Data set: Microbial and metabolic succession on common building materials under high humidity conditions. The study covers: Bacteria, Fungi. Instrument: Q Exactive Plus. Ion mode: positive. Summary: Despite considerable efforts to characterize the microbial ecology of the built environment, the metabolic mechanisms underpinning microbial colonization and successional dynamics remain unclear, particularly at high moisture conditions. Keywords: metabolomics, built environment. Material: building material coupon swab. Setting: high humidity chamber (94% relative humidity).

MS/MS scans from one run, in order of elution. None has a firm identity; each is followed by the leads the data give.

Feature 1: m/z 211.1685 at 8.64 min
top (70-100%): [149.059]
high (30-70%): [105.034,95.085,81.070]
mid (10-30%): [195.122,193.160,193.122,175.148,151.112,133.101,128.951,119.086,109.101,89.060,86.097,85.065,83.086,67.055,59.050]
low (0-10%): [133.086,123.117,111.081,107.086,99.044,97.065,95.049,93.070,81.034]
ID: Losses from the precursor: H2O to 193.160, 2 H2O to 175.148. Low-mass fragments fit 151.112 C10H15O+, 123.117 C9H15+, 111.081 C7H11O+, 109.101 C8H13+, 107.086 C8H11+, 99.044 C5H7O2+, 97.065 C6H9O+, 95.085 C7H11+, 95.049 C6H7O+, 93.070 C7H9+, 89.060 C4H9O2+, 85.065 C5H9O+, 83.086 C6H11+, 81.070 C6H9+, 81.034 C5H5O+, 59.050 C3H7O+. Possible markers: 89.060 (polyethylene glycol unit).

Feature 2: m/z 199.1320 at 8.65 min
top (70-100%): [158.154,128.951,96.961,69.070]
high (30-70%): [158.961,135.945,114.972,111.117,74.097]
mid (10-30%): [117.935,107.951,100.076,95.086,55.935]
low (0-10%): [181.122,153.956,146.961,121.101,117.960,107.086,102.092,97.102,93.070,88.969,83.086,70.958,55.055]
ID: Composition C11H19O3+; not identified further. Some main peaks are unassigned, so the spectrum may be mixed.

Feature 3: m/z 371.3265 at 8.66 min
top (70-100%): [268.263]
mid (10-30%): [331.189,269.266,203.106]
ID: Best ion formula, uncertain: C21H43N2O3+. A better scan would help confirm this. Estimated probability 0.87.
Peak assignments: 268.263: C17H34NO+ (loss of C4H9NO2)

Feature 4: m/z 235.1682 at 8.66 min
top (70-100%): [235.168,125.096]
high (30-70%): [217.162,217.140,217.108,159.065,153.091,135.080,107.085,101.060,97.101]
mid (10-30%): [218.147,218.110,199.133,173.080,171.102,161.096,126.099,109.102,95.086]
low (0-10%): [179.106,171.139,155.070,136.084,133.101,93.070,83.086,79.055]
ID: C15H23O2+; most likely C15H22O2 as [M+H]+. No structure assigned. Estimated probability 0.77.
Peak assignments: 79.055: C6H7+ (loss of C9H16O2); 83.086: C6H11+ (loss of C9H12O2); 93.070: C7H9+ (loss of C8H14O2); 95.086: C7H11+ (loss of C8H12O2); 97.101: C7H13+ (loss of C8H10O2); 101.060: C5H9O2+ (loss of C10H14); 107.085: C8H11+ (loss of C7H12O2); 109.102: C8H13+ (loss of C7H10O2); 125.096: C8H13O+ (loss of C7H10O); 133.101: C10H13+ (loss of C5H10O2); 135.080: C9H11O+ (loss of C6H12O); 153.091: C9H13O2+ (loss of C6H10); 161.096: C11H13O+ (loss of C4H10O); 171.139: C10H19O2+ (loss of C5H4); 179.106: C11H15O2+ (loss of C4H8); 235.168: C15H23O2+ (precursor)

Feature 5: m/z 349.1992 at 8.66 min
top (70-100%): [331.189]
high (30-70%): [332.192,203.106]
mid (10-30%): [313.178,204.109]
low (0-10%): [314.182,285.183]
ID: Best ion formula, uncertain: C20H29O5+.

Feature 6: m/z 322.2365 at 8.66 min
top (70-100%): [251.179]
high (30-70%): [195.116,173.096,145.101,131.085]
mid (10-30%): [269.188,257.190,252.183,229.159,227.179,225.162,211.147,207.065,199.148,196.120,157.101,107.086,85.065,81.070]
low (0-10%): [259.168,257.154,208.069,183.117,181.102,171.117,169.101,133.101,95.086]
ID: C19H32NO3+; most likely C19H28O3 as [M+NH4]+. No structure assigned. Estimated probability 0.80.
Peak assignments: 81.070: C6H9+; 85.065: C5H9O+; 95.086: C7H11+; 107.086: C8H11+; 131.085: C10H11+ (loss of C9H21NO3); 133.101: C10H13+ (loss of C9H19NO3); 145.101: C11H13+ (loss of C8H19NO3); 157.101: C12H13+ (loss of C7H19NO3); 169.101: C13H13+ (loss of C6H19NO3); 171.117: C13H15+ (loss of C6H17NO3); 173.096: C12H13O+ (loss of C7H19NO2); 211.147: C16H19+ (loss of C3H13NO3); 227.179: C17H23+ (loss of C2H9NO3); 229.159: C16H21O+ (loss of C3H11NO2); 251.179: C19H23+ (loss of H9NO3); 257.190: C18H25O+ (loss of CH7NO2); 259.168: C17H23O2+ (loss of C2H9NO)
Chance of each structure for C19H28O3 [M+NH4]+: 7a hydroxy dhea, CC12CCC3C(C(O)C=C4CC(O)CCC43C)C1CCC2=O 0.35; CC12CCC3C(CC=C4C(O)CCCC43CO)C1CCC2=O 0.06; CC12CCC3C(CC(O)C4=CCCCC43CO)C1CCC2=O 0.05; CC12CC(O)C3C(CC=C4CC(O)CCC43C)C1CCC2=O 0.04; not listed 0.50

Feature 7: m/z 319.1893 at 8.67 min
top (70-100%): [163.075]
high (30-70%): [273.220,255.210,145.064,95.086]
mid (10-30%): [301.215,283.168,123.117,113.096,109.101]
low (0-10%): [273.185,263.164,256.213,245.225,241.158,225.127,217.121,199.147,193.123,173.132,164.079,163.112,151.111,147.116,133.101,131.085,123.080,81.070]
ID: C19H27O4+; most likely C19H26O4 as [M+H]+. No structure assigned. Estimated probability 0.84.
Peak assignments: 81.070: C6H9+; 95.086: C7H11+; 109.101: C8H13+; 113.096: C7H13O+; 123.080: C8H11O+ (loss of C11H16O3); 123.117: C9H15+ (loss of C10H12O4); 131.085: C10H11+ (loss of C9H16O4); 133.101: C10H13+ (loss of C9H14O4); 145.064: C10H9O+ (loss of C9H18O3); 147.116: C11H15+ (loss of C8H12O4); 151.111: C10H15O+ (loss of C9H12O3); 163.075: C10H11O2+ (loss of C9H16O2); 163.112: C11H15O+ (loss of C8H12O3); 173.132: C13H17+ (loss of C6H10O4); 193.123: C12H17O2+ (loss of C7H10O2); 199.147: C15H19+ (loss of C4H8O4); 217.121: C14H17O2+ (loss of C5H10O2); 225.127: C16H17O+ (loss of C3H10O3); 241.158: C17H21O+ (loss of C2H6O3); 263.164: C16H23O3+ (loss of C3H4O); 273.185: C18H25O2+ (loss of CH2O2); 283.168: C19H23O2+ (loss of 2 H2O)

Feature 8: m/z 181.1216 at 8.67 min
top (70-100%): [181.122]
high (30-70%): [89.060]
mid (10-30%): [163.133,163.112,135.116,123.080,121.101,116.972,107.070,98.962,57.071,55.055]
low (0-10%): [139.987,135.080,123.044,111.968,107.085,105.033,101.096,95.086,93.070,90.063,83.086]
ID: C11H17O2+; most likely C11H16O2 as [M+H]+. No structure assigned. Estimated probability 0.81.
Peak assignments: 55.055: C4H7+ (loss of C7H10O2); 57.071: C4H9+ (loss of C7H8O2); 83.086: C6H11+ (loss of C5H6O2); 93.070: C7H9+ (loss of C4H8O2); 95.086: C7H11+ (loss of C4H6O2); 101.096: C6H13O+ (loss of C5H4O); 107.085: C8H11+ (loss of C3H6O2); 121.101: C9H13+ (loss of C2H4O2); 123.044: C7H7O2+ (loss of C4H10); 123.080: C8H11O+ (loss of C3H6O); 135.080: C9H11O+ (loss of C2H6O); 135.116: C10H15+ (loss of CH2O2); 163.112: C11H15O+ (loss of H2O); 181.122: C11H17O2+ (precursor)
Chance of each structure for C11H16O2 [M+H]+: Dihydroactinidiolide, CC1(C)CCCC2(C)OC(=O)C=C12 0.06; CC1=C(C)C2(C)CC(=O)OC2(C)C1 0.05; not listed 0.89

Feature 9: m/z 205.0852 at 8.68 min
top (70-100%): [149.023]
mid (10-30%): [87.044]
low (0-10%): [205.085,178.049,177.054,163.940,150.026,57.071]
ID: Tentatively Monobutyl phthalate, CCCCOC(=O)c1ccccc1C(=O)O (C12H14O4, [M+H-H2O]+). Estimated probability 0.64.
Peak assignments: 57.071: C4H9+ (loss of C8H4O3); 87.044: C4H7O2+ (loss of C8H6O); 149.023: C8H5O3+ (loss of C4H8); 177.054: C10H9O3+ (loss of C2H4); 205.085: C12H13O3+ (precursor)
Chance of each structure for C12H14O4 [M+H-H2O]+: Monobutyl phthalate, CCCCOC(=O)c1ccccc1C(=O)O 0.64; not listed 0.36

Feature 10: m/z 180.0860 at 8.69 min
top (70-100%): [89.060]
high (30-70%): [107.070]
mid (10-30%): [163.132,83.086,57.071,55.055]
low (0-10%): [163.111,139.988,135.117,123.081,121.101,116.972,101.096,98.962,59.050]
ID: C6H14NO5+; most likely C6H10O5 as [M+NH4]+. No structure assigned. Estimated probability 0.79.
Peak assignments: 55.055: C4H7+ (loss of C2H7NO5); 57.071: C4H9+ (loss of C2H5NO5); 59.050: C3H7O+ (loss of C3H7NO4); 89.060: C4H9O2+ (loss of C2H5NO3); 107.070: C4H11O3+ (loss of C2H3NO2)
Chance of each structure for C6H10O5 [M+NH4]+: 1,6-anhydro-b-glucose, OC1C2COC(O2)C(O)C1O 0.30; 3,6-anhydro-galactose, OC1OC2COC(C1O)C2O 0.09; conduritol b epoxide, OC1C(O)C(O)C2OC2C1O 0.05; not listed 0.56

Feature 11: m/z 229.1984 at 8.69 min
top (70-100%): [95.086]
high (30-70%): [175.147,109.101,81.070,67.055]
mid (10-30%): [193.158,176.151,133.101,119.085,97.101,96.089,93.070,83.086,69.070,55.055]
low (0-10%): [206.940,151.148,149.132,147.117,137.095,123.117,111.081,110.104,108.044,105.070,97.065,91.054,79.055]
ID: Composition C13H26NO2+; not identified further. What was isolated is the M+1 isotope of that ion. Estimated probability 0.98.

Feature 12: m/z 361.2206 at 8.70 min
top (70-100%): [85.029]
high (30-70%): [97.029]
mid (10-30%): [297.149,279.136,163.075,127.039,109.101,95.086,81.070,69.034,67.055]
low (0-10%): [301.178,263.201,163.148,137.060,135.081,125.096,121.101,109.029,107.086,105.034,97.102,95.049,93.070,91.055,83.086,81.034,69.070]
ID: Best ion formula, uncertain: C18H33O7+. Estimated probability 0.72.
Peak assignments: 67.055: C5H7+; 69.034: C4H5O+; 69.070: C5H9+; 81.034: C5H5O+; 81.070: C6H9+; 83.086: C6H11+; 85.029: C4H5O2+; 91.055: C7H7+; 93.070: C7H9+; 95.049: C6H7O+; 95.086: C7H11+; 97.029: C5H5O2+; 97.102: C7H13+; 105.034: C7H5O+; 107.086: C8H11+; 109.029: C6H5O2+; 109.101: C8H13+; 121.101: C9H13+; 125.096: C8H13O+; 127.039: C6H7O3+; 135.081: C9H11O+; 137.060: C8H9O2+; 163.075: C10H11O2+ (loss of C8H22O5); 163.148: C12H19+ (loss of C6H14O7); 263.201: C17H27O2+ (loss of CH6O5)

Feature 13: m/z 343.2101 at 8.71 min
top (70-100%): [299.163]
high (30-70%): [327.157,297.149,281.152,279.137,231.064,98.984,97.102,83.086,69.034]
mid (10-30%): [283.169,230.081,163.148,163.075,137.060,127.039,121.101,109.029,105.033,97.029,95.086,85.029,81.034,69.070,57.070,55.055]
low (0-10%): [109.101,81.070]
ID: Best ion formula, uncertain: C18H31O6+. This ion alone may not settle the call. Estimated probability 0.64.
Peak assignments: 55.055: C4H7+; 57.070: C4H9+; 69.034: C4H5O+; 69.070: C5H9+; 81.034: C5H5O+; 81.070: C6H9+; 83.086: C6H11+; 85.029: C4H5O2+; 95.086: C7H11+; 97.029: C5H5O2+; 97.102: C7H13+; 105.033: C7H5O+; 109.029: C6H5O2+; 109.101: C8H13+; 121.101: C9H13+; 127.039: C6H7O3+; 137.060: C8H9O2+; 163.075: C10H11O2+ (loss of C8H20O4); 163.148: C12H19+ (loss of C6H12O6)

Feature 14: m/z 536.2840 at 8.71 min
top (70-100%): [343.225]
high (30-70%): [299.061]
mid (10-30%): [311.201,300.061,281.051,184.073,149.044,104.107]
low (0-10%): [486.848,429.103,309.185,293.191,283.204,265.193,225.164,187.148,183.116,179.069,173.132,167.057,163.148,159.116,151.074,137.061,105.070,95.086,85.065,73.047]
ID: Low-mass fragments fit 173.132 C13H17+, 163.148 C12H19+, 159.116 C12H15+, 149.044 C5H9O5+, 105.070 C8H9+, 104.107 C5H14NO+, 95.086 C7H11+.

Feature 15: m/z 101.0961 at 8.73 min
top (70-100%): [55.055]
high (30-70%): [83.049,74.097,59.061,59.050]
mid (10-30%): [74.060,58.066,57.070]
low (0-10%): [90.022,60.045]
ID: C6H13O+; most likely C6H12O as [M+H]+. No structure assigned.

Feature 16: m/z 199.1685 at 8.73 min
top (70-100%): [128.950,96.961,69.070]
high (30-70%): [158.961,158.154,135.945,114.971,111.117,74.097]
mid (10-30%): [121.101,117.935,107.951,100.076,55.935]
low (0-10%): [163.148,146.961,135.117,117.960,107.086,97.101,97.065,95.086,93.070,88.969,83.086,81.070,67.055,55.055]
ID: C12H23O2+; most likely C12H22O2 as [M+H]+. No structure assigned. Some main peaks are unassigned, so the spectrum may be mixed.

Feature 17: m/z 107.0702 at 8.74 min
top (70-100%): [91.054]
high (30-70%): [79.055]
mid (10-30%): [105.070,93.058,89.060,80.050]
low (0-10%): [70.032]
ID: Composition C4H11O3+; not identified further. A better scan would help confirm this. Some main peaks are unassigned, so the spectrum may be mixed.

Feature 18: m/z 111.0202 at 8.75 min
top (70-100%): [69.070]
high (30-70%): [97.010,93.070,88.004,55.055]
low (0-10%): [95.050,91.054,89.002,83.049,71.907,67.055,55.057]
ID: Composition C4H8KO+; not identified further. This ion alone may not settle the call. Some main peaks are unassigned, so the spectrum may be mixed.

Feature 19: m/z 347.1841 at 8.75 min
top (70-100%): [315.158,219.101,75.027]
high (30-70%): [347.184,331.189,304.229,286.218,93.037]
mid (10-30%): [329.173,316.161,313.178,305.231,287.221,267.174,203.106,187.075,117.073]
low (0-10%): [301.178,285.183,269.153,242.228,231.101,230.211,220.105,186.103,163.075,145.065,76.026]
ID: Best ion formula, uncertain: C20H27O5+.
